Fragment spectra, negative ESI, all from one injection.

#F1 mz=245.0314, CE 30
productMz:41.005; h:5
productMz:55.018; h:5; annotation:C3H3O-
productMz:59.014; h:41; annotation:C2H3O2-
productMz:71.014; h:29; annotation:C3H3O2-
productMz:78.919; h:4
productMz:79.958; h:11
productMz:80.920; h:4
productMz:83.016; h:9
productMz:85.032; h:11
productMz:89.028; h:9
productMz:96.960; h:100; annotation:HO4S-
productMz:101.026; h:10; annotation:C4H5O3-
productMz:111.013; h:12; annotation:C2H7O3S-
productMz:139.004; h:6
productMz:140.011; h:10
productMz:155.034; h:9
productMz:165.081; h:9
productMz:227.024; h:41; annotation:C6H11O7S-
productMz:245.031; h:54; annotation:precursor
Assignment: Ion formula probably C6H13O8S-. RT = 61 s

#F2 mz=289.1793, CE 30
productMz:65.038; h:8; annotation:C5H5-
productMz:80.917; h:32
productMz:81.034; h:40; annotation:C5H5O-
productMz:83.050; h:75; annotation:C5H7O-
productMz:97.072; h:3
productMz:99.077; h:3
productMz:107.087; h:4
productMz:121.064; h:11; annotation:C8H9O-
productMz:121.103; h:4
productMz:125.061; h:23; annotation:C7H9O2-
productMz:133.102; h:12; annotation:C10H13-
productMz:143.072; h:41; annotation:C7H11O3-
productMz:155.069; h:4
productMz:159.112; h:4
productMz:161.133; h:100; annotation:C12H17-
productMz:169.090; h:4
productMz:181.095; h:9
productMz:187.110; h:37
productMz:217.164; h:20
productMz:245.184; h:5
Assignment: A weak lead: FA 18:5;O, C18H26O3, [M-H]-. RT = 61 s

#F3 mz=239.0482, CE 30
productMz:59.015; h:7; annotation:C2H3O2-
productMz:78.920; h:18
productMz:79.959; h:10
productMz:80.917; h:10
productMz:95.976; h:19
productMz:97.032; h:5
productMz:129.059; h:4
productMz:159.093; h:100; annotation:C10H11N2-
Assignment: [M-H]- of C10H12N2O3S, probably 2-(1H-indol-3-yl)ethylsulfamic acid, O=S(=O)(O)NCCc1c[nH]c2ccccc12. Class: Indoles and derivatives. RT = 61 s.
Chance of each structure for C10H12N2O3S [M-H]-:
- 0.74 2-(1H-indol-3-yl)ethylsulfamic acid, O=S(=O)(O)NCCc1c[nH]c2ccccc12
- 0.26 none of these

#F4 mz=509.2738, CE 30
productMz:89.024; h:3
productMz:113.025; h:4
productMz:161.043; h:3
productMz:179.056; h:4
productMz:229.196; h:17; annotation:C17H25-
productMz:253.091; h:100; annotation:C9H17O8-
productMz:273.188; h:40; annotation:C18H25O2-
productMz:281.242; h:7
Assignment: Likely the lipid MGMG 18:5 (C27H42O9, [M-H]-). RT = 61 s

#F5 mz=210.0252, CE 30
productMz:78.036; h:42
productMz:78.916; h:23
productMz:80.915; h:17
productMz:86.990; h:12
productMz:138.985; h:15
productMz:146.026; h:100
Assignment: Unknown. RT = 62 s

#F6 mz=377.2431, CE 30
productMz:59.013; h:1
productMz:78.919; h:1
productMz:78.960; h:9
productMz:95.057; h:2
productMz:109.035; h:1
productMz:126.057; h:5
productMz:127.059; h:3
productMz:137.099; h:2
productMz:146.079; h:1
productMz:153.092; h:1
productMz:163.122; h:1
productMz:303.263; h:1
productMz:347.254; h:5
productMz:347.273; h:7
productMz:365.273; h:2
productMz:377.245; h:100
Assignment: Ion formula C19H38O5P-; adduct and structure open. A better scan would help confirm this. RT = 62 s

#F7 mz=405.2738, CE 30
productMz:59.014; h:1; annotation:C2H3O2-
productMz:78.921; h:1
productMz:78.960; h:2; annotation:O3P-
productMz:80.918; h:1
productMz:405.278; h:100; annotation:precursor
Assignment: Ion formula probably C21H42O5P-. A better scan would help confirm this. RT = 62 s

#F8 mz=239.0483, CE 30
productMz:59.015; h:6; annotation:C2H3O2-
productMz:78.918; h:8
productMz:79.957; h:15
productMz:95.977; h:20
productMz:97.029; h:3
productMz:129.058; h:6
productMz:159.092; h:100; annotation:C10H11N2-
productMz:161.045; h:4
productMz:223.030; h:4
Assignment: [M-H]- of C10H12N2O3S, probably 2-(1H-indol-3-yl)ethylsulfamic acid, O=S(=O)(O)NCCc1c[nH]c2ccccc12. Class: Indoles and derivatives. RT = 62 s.
Chance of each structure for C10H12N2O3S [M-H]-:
- 0.73 2-(1H-indol-3-yl)ethylsulfamic acid, O=S(=O)(O)NCCc1c[nH]c2ccccc12
- 0.27 none of these

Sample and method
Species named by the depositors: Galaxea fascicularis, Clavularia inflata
Instrument: ABI Sciex 6600 TripleTOF
Preparation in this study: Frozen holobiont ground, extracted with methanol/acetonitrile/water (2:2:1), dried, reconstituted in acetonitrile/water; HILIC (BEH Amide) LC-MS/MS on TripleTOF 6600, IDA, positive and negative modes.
Method: HILIC, negative mode
Material: whole coral holobiont
Time: 72 h
Treatment: heat stress (33 °C)
Study: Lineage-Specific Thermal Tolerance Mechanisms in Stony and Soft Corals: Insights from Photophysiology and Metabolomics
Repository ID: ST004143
